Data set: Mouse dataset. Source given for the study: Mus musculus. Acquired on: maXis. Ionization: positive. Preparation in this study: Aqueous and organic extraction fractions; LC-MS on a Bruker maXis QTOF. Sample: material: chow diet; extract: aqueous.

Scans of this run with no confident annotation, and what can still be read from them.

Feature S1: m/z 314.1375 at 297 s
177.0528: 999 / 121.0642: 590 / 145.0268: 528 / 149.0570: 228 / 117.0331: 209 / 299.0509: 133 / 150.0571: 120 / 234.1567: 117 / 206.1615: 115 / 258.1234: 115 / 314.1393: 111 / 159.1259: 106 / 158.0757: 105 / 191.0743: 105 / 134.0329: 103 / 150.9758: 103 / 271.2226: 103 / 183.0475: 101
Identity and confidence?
Composition C18H20NO4+; not identified further. Some main peaks are unassigned, so the spectrum may be mixed.

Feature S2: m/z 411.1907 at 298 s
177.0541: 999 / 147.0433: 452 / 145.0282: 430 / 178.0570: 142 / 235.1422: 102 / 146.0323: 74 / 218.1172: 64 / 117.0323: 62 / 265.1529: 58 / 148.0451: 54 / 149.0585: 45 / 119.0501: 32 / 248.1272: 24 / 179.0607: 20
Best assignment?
[M+H]+ of C23H26N2O5, probably COc1cc(C=CC(=O)NCCCCNC(=O)C=Cc2ccc(O)cc2)ccc1O. Likely class: Cinnamic acids and derivatives. (p = 0.72).
Fragment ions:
m/z 265.1529 C14H21N2O3+
m/z 235.1422 C13H19N2O2+
m/z 218.1172 C13H16NO2+
m/z 177.0541 C10H9O3+ feruloyl acylium
m/z 149.0585 C9H9O2+
m/z 147.0433 C9H7O2+ coumaroyl acylium
m/z 145.0282 C9H5O2+
m/z 117.0323 C8H5O+
Possible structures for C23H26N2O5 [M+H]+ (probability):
COc1cc(C=CC(=O)NCCCCNC(=O)C=Cc2ccc(O)cc2)ccc1O 72%
Coumaroyl feruloylputrescine, COc1cc(C=CC(=O)N(CCCCN)C(=O)C=Cc2ccc(O)cc2)ccc1O 4%
something else 24%

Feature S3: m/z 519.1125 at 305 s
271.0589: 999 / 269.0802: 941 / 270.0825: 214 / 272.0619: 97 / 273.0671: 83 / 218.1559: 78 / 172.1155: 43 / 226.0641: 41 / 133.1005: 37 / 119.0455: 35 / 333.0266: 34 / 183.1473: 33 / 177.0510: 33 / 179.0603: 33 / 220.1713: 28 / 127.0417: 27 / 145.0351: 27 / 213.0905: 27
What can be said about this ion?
Best ion formula, uncertain: C24H23O13+. (p = 0.87).
Fragment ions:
m/z 271.0589 C15H11O5+
m/z 269.0802 C16H13O4+
Possible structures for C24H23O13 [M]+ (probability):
Pelargonidin 3-O-(6-O-malonyl-glucoside), O=C(O)CC(=O)OCC1OC(Oc2cc3c(O)cc(O)cc3[o+]c2-c2ccc(O)cc2)C(O)C(O)C1O 14%
something else 86%

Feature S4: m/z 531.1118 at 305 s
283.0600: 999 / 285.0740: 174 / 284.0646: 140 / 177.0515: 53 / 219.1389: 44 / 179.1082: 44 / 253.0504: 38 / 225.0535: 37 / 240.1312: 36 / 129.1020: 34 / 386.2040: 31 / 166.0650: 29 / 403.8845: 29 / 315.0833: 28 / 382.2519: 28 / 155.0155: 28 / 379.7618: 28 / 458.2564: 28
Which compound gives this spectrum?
C25H23O13+; most likely C25H22O13 as [M+H]+. No structure assigned. Likely class: Isoflavonoids. (p = 0.83).
Fragment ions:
m/z 285.0740 C16H13O5+
m/z 283.0600 C16H11O5+
Possible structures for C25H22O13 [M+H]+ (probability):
O=C(O)CC(=O)OCC1OC(Oc2ccc3c(=O)c(-c4ccc5c(c4)OCO5)coc3c2)C(O)C(O)C1O 25%
O=C(O)CC(=O)OCC1OC(Oc2ccc3c(c2)OC=C2c4cc5c(cc4OC23)OCO5)C(O)C(O)C1O 4%
O=C(O)CC(=O)OCC1OC(Oc2ccc(-c3coc4cc5c(cc4c3=O)OCO5)cc2)C(O)C(O)C1O 3%
something else 68%

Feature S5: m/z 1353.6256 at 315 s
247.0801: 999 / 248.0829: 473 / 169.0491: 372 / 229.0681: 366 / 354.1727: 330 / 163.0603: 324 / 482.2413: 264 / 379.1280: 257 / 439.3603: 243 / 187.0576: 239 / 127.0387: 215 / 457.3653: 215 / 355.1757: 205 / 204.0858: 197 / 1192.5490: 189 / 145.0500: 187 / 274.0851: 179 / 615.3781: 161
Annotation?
C63H101O31+; most likely C63H100O31 as [M+H]+. No structure assigned. A better scan would help confirm this. (p = 0.84).
Fragment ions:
m/z 1192.5490 C56H88O27+•
m/z 482.2413 C32H34O4+•
m/z 457.3653 C30H49O3+
m/z 355.1757 C18H27O7+
m/z 247.0801 C10H15O7+
m/z 169.0491 C8H9O4+
m/z 163.0603 C6H11O5+
m/z 145.0500 C6H9O4+
m/z 127.0387 C6H7O3+
Possible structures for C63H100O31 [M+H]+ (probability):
CC(=O)OCC1OC(OC2C(O)COC(OC3C(O)C(C)(C)CC4C5=CCC6C7(C)CCC(OC8OC(C(=O)O)C(O)C(O)C8OC8OC(CO)C(O)C(O)C8OC8OC(CO)C(O)C(O)C8O)C(C)(CO)C7CCC6(C)C5(C)CCC43C)C2O)C(O)C(OC(C)=O)C1O (in silico) 8%
CC(=O)OCC1OC(OC2C(O)COC(OC3C(O)C(C)(C)CC4C5=CCC6C7(C)CCC(OC8OC(C(=O)O)C(O)C(O)C8OC8OC(CO)C(O)C(O)C8OC8OC(CO)C(O)C(O)C8O)C(C)(CO)C7CCC6(C)C5(C)CCC43C)C2O)C(O)C(O)C1OC(C)=O (in silico) 5%
something else 87%

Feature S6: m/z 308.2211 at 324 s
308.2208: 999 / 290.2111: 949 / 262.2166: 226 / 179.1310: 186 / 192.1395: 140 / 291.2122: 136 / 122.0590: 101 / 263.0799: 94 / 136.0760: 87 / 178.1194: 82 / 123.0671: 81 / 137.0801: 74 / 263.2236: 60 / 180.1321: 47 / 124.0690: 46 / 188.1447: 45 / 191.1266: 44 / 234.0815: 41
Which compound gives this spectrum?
C18H30NO3+; most likely C18H29NO3 as [M+H]+. No structure assigned. Likely class: Pyridines and derivatives. A better scan would help confirm this. (p = 0.93).
Fragment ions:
m/z 308.2208 C18H30NO3+ (precursor)
m/z 290.2111 C18H28NO2+ loss of H2O
m/z 262.2166 C17H28NO+ loss of CH2O2
m/z 179.1310 C11H17NO+•
m/z 136.0760 C8H10NO+
m/z 122.0590 C7H8NO+
Possible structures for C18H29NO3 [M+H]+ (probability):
1-hydroxy-12-(5-hydroxy-6-methylpyridin-2-yl)dodecan-6-one, Cc1nc(CCCCCCC(=O)CCCCCO)ccc1O 6%
CCCCCc1nc(CCCCCCCC(=O)O)ccc1O (in silico) 5%
something else 89%

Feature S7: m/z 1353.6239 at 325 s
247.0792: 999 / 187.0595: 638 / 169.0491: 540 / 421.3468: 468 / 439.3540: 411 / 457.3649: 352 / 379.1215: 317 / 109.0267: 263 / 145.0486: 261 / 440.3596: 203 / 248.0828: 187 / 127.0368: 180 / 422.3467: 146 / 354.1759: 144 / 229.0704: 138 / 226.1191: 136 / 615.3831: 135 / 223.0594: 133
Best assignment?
C63H101O31+; most likely C63H100O31 as [M+H]+. No structure assigned. (p = 0.84).
Fragment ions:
m/z 457.3649 C30H49O3+
m/z 439.3540 C30H47O2+
m/z 421.3468 C30H45O+
m/z 379.1215 C15H23O11+
m/z 247.0792 C10H15O7+
m/z 229.0704 C10H13O6+
m/z 226.1191 C12H18O4+•
m/z 223.0594 C11H11O5+
m/z 187.0595 C8H11O5+
m/z 169.0491 C8H9O4+
m/z 145.0486 C6H9O4+
Possible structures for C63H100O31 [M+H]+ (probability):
CC(=O)OCC1OC(OC2C(O)COC(OC3C(O)C(C)(C)CC4C5=CCC6C7(C)CCC(OC8OC(C(=O)O)C(O)C(O)C8OC8OC(CO)C(O)C(O)C8OC8OC(CO)C(O)C(O)C8O)C(C)(CO)C7CCC6(C)C5(C)CCC43C)C2O)C(O)C(O)C1OC(C)=O (in silico) 7%
CC(=O)OCC1OC(OC2C(O)COC(OC3C(O)C(C)(C)CC4C5=CCC6C7(C)CCC(OC8OC(C(=O)O)C(O)C(O)C8OC8OC(CO)C(O)C(O)C8OC8OC(CO)C(O)C(O)C8O)C(C)(CO)C7CCC6(C)C5(C)CCC43C)C2O)C(O)C(OC(C)=O)C1O (in silico) 5%
something else 88%

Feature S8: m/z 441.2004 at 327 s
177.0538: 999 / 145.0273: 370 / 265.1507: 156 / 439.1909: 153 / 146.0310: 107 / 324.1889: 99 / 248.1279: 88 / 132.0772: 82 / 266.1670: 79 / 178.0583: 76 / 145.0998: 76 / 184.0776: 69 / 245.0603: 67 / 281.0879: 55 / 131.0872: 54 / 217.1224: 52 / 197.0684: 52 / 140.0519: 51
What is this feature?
Likely Diferuloyl putrescine, COc1cc(C=CC(=O)NCCCCNC(=O)C=Cc2ccc(O)c(OC)c2)ccc1O or a close isomer (C24H28N2O6, [M+H]+). Likely class: Cinnamic acids and derivatives. (p = 0.74).
Fragment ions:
m/z 248.1279 C14H18NO3+
m/z 217.1224 C14H17O2+
m/z 177.0538 C10H9O3+
m/z 145.0998 C11H13+
m/z 145.0273 C9H5O2+
Possible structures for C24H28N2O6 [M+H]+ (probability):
Diferuloyl putrescine, COc1cc(C=CC(=O)NCCCCNC(=O)C=Cc2ccc(O)c(OC)c2)ccc1O 45%
COc1ccc(C=CC(=O)NCCCCNC(=O)C=Cc2ccc(OC)c(O)c2)cc1O 13%
something else 42%

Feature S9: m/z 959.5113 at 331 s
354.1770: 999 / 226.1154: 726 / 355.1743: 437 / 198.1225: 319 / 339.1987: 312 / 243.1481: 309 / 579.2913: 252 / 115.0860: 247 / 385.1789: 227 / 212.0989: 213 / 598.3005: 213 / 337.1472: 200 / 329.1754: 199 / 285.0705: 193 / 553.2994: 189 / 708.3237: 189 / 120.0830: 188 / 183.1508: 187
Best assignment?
Low-mass fragments fit 115.0860 C5H11N2O+. Formula: undetermined. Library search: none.

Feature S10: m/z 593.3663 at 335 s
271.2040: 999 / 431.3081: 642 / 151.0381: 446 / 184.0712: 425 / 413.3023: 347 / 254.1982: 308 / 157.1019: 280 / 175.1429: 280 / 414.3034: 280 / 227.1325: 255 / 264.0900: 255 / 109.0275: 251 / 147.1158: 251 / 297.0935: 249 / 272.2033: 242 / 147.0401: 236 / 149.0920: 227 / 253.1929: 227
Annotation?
Neutral losses: C6H12O6 to 413.3023. Low-mass fragments fit 147.1158 C11H15+. Formula: undetermined. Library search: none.

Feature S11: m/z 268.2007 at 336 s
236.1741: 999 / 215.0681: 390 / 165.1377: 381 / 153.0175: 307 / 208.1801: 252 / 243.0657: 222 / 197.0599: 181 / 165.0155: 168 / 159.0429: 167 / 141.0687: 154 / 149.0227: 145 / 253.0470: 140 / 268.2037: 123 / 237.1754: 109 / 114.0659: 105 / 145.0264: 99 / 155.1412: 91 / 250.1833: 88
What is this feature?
Neutral losses: CH4O to 236.1741, C2H4O2 to 208.1801. Low-mass fragments fit 165.1377 C10H17N2+. Formula: undetermined. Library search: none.

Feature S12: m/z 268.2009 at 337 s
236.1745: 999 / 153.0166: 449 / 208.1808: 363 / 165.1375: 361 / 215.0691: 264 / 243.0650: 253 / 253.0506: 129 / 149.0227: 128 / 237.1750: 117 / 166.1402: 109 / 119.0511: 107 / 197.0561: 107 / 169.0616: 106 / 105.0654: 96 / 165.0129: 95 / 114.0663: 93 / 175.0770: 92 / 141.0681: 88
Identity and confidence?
Neutral losses: CH4O to 236.1745, C2H4O2 to 208.1808. Low-mass fragments fit 165.1375 C10H17N2+, 105.0654 C3H9N2O2+. Formula: undetermined. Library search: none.

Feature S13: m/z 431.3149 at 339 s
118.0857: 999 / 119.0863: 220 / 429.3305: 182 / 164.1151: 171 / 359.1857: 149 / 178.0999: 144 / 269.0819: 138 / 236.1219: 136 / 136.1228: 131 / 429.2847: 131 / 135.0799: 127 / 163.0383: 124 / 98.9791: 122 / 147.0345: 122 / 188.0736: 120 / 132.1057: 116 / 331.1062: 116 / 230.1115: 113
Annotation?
Best ion formula, uncertain: C27H43O4+. A better scan would help confirm this. Some main peaks are unassigned, so the spectrum may be mixed.

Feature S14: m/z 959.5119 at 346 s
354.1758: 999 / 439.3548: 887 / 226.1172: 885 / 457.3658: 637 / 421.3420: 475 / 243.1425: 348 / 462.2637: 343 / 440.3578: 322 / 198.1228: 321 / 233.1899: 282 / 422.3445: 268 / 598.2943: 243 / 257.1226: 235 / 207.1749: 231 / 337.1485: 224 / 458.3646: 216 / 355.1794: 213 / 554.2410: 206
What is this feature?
Best ion formula, uncertain: C48H79O19+. A better scan would help confirm this.

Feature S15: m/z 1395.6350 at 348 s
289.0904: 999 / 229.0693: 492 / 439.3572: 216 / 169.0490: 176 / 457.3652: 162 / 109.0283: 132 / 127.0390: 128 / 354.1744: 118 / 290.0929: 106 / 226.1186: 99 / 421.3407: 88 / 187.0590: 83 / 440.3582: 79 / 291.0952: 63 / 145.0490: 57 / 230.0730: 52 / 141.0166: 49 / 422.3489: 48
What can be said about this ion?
Low-mass fragments fit 127.0390 C6H7O3+, 109.0283 C6H5O2+. Formula: undetermined. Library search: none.

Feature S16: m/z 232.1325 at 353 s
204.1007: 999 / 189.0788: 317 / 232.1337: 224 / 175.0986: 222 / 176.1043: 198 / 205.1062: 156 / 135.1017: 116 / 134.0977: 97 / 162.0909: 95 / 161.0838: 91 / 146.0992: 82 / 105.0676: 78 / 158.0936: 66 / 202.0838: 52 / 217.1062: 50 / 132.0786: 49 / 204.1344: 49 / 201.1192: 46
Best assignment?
Best ion formula, uncertain: C14H18NO2+. The call may need more than this one scan. (p = 0.80).
Fragment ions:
m/z 232.1337 C14H18NO2+ (precursor)
m/z 204.1007 C12H14NO2+ loss of C2H4
m/z 189.0788 C11H11NO2+•
m/z 175.0986 C11H13NO+•
m/z 162.0909 C10H12NO+ loss of C4H6O
Possible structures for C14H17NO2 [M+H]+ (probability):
6-ethoxy-2,2,4-trimethylquinolin-8-one, CCOC1=CC(=O)C2=NC(C)(C)C=C(C)C2=C1 12%
something else 88%

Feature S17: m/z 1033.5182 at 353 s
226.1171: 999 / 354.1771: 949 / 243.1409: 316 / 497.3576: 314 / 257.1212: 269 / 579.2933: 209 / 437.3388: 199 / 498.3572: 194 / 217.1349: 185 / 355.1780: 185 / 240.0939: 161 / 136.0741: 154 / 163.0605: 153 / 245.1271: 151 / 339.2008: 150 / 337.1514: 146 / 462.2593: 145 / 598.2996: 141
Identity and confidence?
Best ion formula, uncertain: C50H81O22+. A better scan would help confirm this.

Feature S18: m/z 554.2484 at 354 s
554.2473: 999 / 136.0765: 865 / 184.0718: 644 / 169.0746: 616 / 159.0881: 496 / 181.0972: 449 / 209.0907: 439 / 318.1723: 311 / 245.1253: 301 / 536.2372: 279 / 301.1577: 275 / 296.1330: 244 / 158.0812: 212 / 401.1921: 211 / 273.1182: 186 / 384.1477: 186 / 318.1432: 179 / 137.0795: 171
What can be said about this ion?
Neutral losses: H2O to 536.2372. Low-mass fragments fit 158.0812 C7H12NO3+. Formula: undetermined. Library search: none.

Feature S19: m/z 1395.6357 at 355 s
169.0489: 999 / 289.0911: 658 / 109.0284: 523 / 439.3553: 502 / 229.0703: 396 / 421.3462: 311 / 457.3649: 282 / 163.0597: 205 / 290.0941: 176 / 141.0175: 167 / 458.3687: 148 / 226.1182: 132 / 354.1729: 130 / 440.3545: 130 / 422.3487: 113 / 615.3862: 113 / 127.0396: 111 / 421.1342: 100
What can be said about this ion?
Low-mass fragments fit 127.0396 C6H7O3+, 109.0284 C6H5O2+. Formula: undetermined. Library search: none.

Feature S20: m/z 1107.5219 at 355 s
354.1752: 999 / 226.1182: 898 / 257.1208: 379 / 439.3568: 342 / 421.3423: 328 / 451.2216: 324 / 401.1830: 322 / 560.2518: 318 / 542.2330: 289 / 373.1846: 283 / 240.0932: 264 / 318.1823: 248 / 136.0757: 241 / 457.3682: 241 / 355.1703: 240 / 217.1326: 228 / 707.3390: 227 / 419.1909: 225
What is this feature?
Low-mass fragments fit 136.0757 C8H10NO+. Formula: undetermined. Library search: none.

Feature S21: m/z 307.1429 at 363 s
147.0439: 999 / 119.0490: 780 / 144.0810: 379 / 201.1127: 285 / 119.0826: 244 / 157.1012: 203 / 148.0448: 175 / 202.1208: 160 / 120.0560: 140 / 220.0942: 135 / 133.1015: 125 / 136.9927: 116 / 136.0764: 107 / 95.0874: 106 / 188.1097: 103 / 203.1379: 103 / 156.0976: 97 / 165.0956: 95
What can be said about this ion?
C19H19N2O2+; most likely C19H18N2O2 as [M+H]+. No structure assigned. Likely class: Indoles and derivatives. (p = 0.81).
Fragment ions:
m/z 157.1012 C12H13+
m/z 147.0439 C9H7O2+
m/z 144.0810 C10H10N+
m/z 133.1015 C10H13+
m/z 120.0560 C8H8O+•
m/z 119.0490 C8H7O+
Possible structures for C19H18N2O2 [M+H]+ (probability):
O=C(C=Cc1ccc(O)cc1)NCCc1c[nH]c2ccccc12 39%
O=C(C=Cc1cccc(O)c1)NCCc1c[nH]c2ccccc12 8%
something else 53%

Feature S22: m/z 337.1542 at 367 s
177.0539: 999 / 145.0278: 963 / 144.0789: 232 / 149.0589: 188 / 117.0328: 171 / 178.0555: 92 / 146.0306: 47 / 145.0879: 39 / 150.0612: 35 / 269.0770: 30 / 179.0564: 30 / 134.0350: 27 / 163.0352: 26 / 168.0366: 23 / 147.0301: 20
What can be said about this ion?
[M+H]+ of C20H20N2O3, probably COc1cc(C=CC(=O)NCCc2c[nH]c3ccccc23)ccc1O. (p = 0.73).
Fragment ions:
m/z 177.0539 C10H9O3+ feruloyl acylium
m/z 149.0589 C9H9O2+
m/z 145.0278 C9H5O2+
m/z 117.0328 C8H5O+
Possible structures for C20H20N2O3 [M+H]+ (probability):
COc1cc(C=CC(=O)NCCc2c[nH]c3ccccc23)ccc1O 73%
something else 27%

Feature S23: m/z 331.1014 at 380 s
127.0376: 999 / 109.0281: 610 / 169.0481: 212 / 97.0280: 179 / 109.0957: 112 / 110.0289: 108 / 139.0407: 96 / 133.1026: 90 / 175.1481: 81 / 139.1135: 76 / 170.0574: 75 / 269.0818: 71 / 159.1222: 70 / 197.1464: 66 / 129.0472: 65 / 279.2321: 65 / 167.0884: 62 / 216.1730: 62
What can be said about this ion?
Best ion formula, uncertain: C14H19O9+.

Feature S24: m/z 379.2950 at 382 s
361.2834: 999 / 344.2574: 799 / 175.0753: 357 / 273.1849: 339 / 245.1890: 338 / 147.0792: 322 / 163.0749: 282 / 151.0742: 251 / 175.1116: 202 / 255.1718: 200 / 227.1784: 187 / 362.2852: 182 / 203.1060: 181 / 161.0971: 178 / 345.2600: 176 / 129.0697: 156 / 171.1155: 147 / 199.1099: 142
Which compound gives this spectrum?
C22H39N2O3+; most likely C22H38N2O3 as [M+H]+. No structure assigned. (p = 0.77).
Fragment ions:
m/z 361.2834 C22H37N2O2+ loss of H2O
m/z 344.2574 C22H34NO2+ loss of H2O + NH3
m/z 245.1890 C17H25O+
m/z 203.1060 C13H15O2+
m/z 175.1116 C12H15O+
m/z 175.0753 C11H11O2+
m/z 171.1155 C13H15+
m/z 163.0749 C10H11O2+
m/z 151.0742 C9H11O2+
m/z 147.0792 C10H11O+
m/z 129.0697 C10H9+

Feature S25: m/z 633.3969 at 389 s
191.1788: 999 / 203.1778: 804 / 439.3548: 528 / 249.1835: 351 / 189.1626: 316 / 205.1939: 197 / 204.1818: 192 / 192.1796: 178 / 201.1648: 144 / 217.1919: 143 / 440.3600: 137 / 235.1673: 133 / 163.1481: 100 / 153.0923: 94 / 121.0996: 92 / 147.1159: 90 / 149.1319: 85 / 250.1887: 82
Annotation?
Likely Calenduloside E, CC1(C)CCC2(C(=O)O)CCC3(C)C(=CCC4C5(C)CCC(OC6OC(C(=O)O)C(O)C(O)C6O)C(C)(C)C5CCC43C)C2C1 or a close isomer (C36H56O9, [M+H]+). (p = 0.79).
Fragment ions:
m/z 439.3548 C30H47O2+
m/z 249.1835 C16H25O2+
m/z 235.1673 C15H23O2+
m/z 205.1939 C15H25+
m/z 203.1778 C15H23+
m/z 191.1788 C14H23+
m/z 189.1626 C14H21+
m/z 163.1481 C12H19+
m/z 149.1319 C11H17+
m/z 147.1159 C11H15+
Possible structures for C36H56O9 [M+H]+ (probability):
Calenduloside E, CC1(C)CCC2(C(=O)O)CCC3(C)C(=CCC4C5(C)CCC(OC6OC(C(=O)O)C(O)C(O)C6O)C(C)(C)C5CCC43C)C2C1 79%
CC1CCC2(C(=O)O)CCC3(C)C(=CCC4C5(C)CCC(OC(=O)C(O)C(O)C(O)C(O)C=O)C(C)(C)C5CCC43C)C2C1C 4%
something else 17%
